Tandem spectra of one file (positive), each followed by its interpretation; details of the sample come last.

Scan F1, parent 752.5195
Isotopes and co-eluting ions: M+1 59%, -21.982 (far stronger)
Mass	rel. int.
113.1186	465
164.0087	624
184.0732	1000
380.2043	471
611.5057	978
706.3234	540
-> Best ion formula, uncertain: C40H76NNaO8P+. This scan alone may not settle the call. Observed at 13.0 min. CE 30.

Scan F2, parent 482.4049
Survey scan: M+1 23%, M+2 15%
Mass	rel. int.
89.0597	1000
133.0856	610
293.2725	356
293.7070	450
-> Likely formula C25H52O7 ([M+NH4]+, ion C25H56NO7+). Class: Organooxygen compounds. This scan alone may not settle the call. (p = 0.92). Observed at 13.0 min. CE 30.
Possible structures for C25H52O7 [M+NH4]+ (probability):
- CCCCCCCCCCCCCOCCOCCOCCOCCOCCOCCO, p=30%
- CCCCCCCCCCCC(C)OCCOCCOCCOCCOCCOCCO (in silico), p=4%
- CC(C)CCCCCCCCCCOCCOCCOCCOCCOCCOCCO, p=3%
- other, p=63%

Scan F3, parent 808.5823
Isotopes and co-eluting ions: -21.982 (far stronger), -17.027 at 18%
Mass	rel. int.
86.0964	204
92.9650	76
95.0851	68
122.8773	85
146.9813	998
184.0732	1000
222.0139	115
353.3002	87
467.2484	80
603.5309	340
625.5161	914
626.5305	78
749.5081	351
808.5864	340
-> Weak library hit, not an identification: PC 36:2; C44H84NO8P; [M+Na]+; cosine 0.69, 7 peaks. Formula: undetermined. Precursor loses C3H9N to 749.5081. By mass alone: 95.0851 C7H11+, 86.0964 C5H12N+. Observed at 13.0 min. CE 30.

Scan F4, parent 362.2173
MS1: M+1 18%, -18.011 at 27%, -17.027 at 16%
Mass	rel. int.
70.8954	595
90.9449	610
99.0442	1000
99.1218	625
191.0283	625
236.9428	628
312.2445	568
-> Best ion formula, uncertain: C17H32NO7+. This scan alone may not settle the call. Some main peaks are unassigned, so the spectrum may be mixed. Observed at 13.1 min. CE 30.

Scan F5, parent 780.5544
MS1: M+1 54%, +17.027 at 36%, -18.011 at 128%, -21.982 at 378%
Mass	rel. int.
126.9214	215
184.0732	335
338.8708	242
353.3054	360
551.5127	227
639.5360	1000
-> The ion is C44H79NO8P+. Observed at 13.1 min. CE 30.

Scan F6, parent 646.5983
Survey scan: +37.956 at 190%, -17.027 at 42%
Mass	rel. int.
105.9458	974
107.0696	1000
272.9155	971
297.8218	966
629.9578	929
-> Reads as inorganic or metal-containing ion. (p = 0.65). Observed at 13.1 min. CE 30.

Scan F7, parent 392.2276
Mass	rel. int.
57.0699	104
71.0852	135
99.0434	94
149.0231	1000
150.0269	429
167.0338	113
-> Best ion formula, uncertain: C18H34NO8+. The call may need more than this one scan. (p = 0.73) The spectrum may be mixed. Observed at 13.1 min. CE 30.
Fragment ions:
- m/z 167.0338 C8H7O4+
- m/z 149.0231 C8H5O3+
- m/z 99.0434 C5H7O2+
- m/z 71.0852 C5H11+
- m/z 57.0699 C4H9+

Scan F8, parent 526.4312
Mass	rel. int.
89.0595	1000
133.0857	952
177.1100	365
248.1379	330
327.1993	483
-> [M+NH4]+ of C27H56O8; a weak lead is CCCCCCCCCCCCCOCCOCCOCCOCCOCCOCCOCCO or something close to it. Class: Organooxygen compounds. (p = 0.51). Observed at 13.1 min. CE 30.
Possible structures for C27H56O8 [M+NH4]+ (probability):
- CCCCCCCCCCCCCOCCOCCOCCOCCOCCOCCOCCO, p=28%
- other, p=72%

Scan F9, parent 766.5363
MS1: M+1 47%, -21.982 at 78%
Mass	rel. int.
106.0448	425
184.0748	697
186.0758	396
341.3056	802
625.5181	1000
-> Best ion formula, uncertain: C43H77NO8P+. (p = 0.79). Observed at 13.1 min. CE 30.
Fragment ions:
- m/z 625.5181 C41H69O4+
- m/z 186.0758 C8H12NO4+
- m/z 184.0748 C12H10NO+

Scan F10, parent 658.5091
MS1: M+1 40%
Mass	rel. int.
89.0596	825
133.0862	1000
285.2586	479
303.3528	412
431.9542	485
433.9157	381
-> Best ion formula, uncertain: C33H72NO11+. (p = 0.63). Observed at 13.1 min. CE 30.
Fragment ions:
- m/z 133.0862 C6H13O3+
- m/z 89.0596 C4H9O2+
Possible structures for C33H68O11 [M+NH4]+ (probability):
- C13-Alcohol-10-ethoxylate, CCCCCCCCCCCCCOCCOCCOCCOCCOCCOCCOCCOCCOCCOCCO, p=20%
- other, p=80%

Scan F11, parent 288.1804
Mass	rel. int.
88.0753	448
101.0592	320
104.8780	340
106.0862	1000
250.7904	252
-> Best ion formula, uncertain: C14H26NO5+. (p = 0.69) The spectrum may be mixed. Observed at 13.1 min. CE 30.
Fragment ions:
- m/z 106.0862 C4H12NO2+
- m/z 101.0592 C5H9O2+
- m/z 88.0753 C4H10NO+

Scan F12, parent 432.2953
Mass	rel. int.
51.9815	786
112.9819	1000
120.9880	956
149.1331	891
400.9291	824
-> Best ion formula, uncertain: C22H42NO7+. This scan alone may not settle the call. Some main peaks are unassigned, so the spectrum may be mixed. The spectrum may be mixed. Observed at 13.1 min. CE 30.

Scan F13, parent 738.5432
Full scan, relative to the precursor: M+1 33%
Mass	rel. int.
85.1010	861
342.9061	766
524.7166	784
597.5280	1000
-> Best ion formula, uncertain: C42H77NO7P+. This scan alone may not settle the call. Observed at 13.1 min. CE 30.

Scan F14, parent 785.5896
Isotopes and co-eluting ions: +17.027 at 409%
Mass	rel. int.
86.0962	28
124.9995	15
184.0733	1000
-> Tentatively the lipid PC 36:3 (C44H82NO8P, [M+H]+). What was isolated is the M+1 isotope of that ion. (p = 0.68). Observed at 13.1 min. CE 30.

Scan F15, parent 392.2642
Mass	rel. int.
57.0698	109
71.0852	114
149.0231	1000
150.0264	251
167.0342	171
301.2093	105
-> Best ion formula, uncertain: C19H38NO7+. The call may need more than this one scan. (p = 0.70) The spectrum may be mixed. Observed at 13.1 min. CE 30.
Fragment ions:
- m/z 167.0342 C8H7O4+
- m/z 149.0231 C8H5O3+
- m/z 71.0852 C5H11+
- m/z 57.0698 C4H9+

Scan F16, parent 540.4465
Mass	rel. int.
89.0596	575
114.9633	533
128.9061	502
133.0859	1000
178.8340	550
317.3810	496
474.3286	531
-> Best ion formula, uncertain: C28H62NO8+. Some main peaks are unassigned, so the spectrum may be mixed. Observed at 13.1 min. CE 30.

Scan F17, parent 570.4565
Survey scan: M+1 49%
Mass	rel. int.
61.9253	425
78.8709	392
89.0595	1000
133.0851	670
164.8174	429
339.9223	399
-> Likely formula C29H60O9 ([M+NH4]+, ion C29H64NO9+). This scan alone may not settle the call. (p = 0.86). Observed at 13.1 min. CE 30.
Fragment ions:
- m/z 133.0851 C6H13O3+
- m/z 89.0595 C4H9O2+
Possible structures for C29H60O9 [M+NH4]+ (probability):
- CCCCCCCCCCCCCOCCOCCOCCOCCOCCOCCOCCOCCO, p=29%
- CC(C)CCCCCCCCCCOCCOCCOCCOCCOCCOCCOCCOCCO, p=4%
- CCCCCCCCCCCCOCC(C)OCCOCCOCCOCCOCCOCCOCCO, p=3%
- other, p=64%

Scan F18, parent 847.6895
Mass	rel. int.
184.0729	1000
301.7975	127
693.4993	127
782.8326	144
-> Probably PC 39:1, C47H92NO8P, as [M+NH4]+. (p = 0.82). Observed at 13.1 min. CE 30.
Fragment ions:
- m/z 184.0729 C5H15NO4P+

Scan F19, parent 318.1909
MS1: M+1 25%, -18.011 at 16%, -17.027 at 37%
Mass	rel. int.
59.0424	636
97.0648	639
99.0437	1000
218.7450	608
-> Best ion formula, uncertain: C15H28NO6+. (p = 0.82). Observed at 13.1 min. CE 30.
Fragment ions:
- m/z 99.0437 C5H7O2+
- m/z 97.0648 C6H9O+

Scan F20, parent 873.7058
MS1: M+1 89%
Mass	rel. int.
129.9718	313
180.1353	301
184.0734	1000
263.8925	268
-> Best ion formula, uncertain: C49H98N2O8P+. Observed at 13.1 min. CE 30.
Fragment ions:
- m/z 184.0734 C5H15NO4P+

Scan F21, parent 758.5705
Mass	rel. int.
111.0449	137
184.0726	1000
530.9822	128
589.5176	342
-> Best ion formula, uncertain: C42H81NO8P+. (p = 0.60). Observed at 13.1 min. CE 30.
Fragment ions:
- m/z 589.5176 C38H69O4+
- m/z 184.0726 C5H15NO4P+

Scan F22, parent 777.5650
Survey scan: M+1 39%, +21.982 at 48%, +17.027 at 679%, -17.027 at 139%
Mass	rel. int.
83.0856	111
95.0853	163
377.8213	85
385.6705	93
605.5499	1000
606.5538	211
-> Likely formula C42H81O10P ([M+H]+, ion C42H82O10P+). (p = 0.88). Observed at 13.1 min. CE 30.
Fragment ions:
- m/z 605.5499 C39H73O4+
- m/z 95.0853 C7H11+
- m/z 83.0856 C6H11+

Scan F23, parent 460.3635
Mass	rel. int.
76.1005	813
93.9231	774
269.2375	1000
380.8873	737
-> Best ion formula, uncertain: C25H50NO6+. This scan alone may not settle the call. Some main peaks are unassigned, so the spectrum may be mixed. The spectrum may be mixed. Observed at 13.1 min. CE 30.

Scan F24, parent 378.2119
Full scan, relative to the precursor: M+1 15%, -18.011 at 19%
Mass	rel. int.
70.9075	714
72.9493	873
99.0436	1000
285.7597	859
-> Best ion formula, uncertain: C17H32NO8+. Some main peaks are unassigned, so the spectrum may be mixed. Observed at 13.2 min. CE 30.

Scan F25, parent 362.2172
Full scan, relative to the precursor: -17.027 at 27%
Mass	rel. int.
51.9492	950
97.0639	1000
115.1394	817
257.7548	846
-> Best ion formula, uncertain: C17H32NO7+. Some main peaks are unassigned, so the spectrum may be mixed. Observed at 13.2 min. CE 30.

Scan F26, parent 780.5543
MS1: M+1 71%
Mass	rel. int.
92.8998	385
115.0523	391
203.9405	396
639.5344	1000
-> Best ion formula, uncertain: C44H79NO8P+. Observed at 13.2 min. CE 30.

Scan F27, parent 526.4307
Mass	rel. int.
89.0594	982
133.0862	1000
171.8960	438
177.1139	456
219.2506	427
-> Best ion formula, uncertain: C27H60NO8+. This scan alone may not settle the call. (p = 0.70). Observed at 13.2 min. CE 30.

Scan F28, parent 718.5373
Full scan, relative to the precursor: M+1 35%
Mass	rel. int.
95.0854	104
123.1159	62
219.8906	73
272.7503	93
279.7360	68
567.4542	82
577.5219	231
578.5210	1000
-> Best ion formula, uncertain: C39H77NO8P+. This scan alone may not settle the call. Observed at 13.2 min. CE 30.

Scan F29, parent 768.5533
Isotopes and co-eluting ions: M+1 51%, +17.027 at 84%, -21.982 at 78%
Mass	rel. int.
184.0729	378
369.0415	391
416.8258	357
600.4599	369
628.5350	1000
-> Best ion formula, uncertain: C43H79NO8P+. Observed at 13.2 min. CE 30.

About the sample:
Organism or sample type: Caenorhabditis elegans
Mass spectrometer: Thermo Orbitrap ID-X Tribrid
Run details: time: day 1 adult; medium: NGM plates with OP50, 51 mM NaCl; material: whole worms (day 1 adults); method: positive mode lipidomics, C18; genotype: wild type; chromatography: Reversed phase; Thermo Accucore Vanquish C18+ UHPLC (100 x 2.1mm, 1.5um)
Dataset: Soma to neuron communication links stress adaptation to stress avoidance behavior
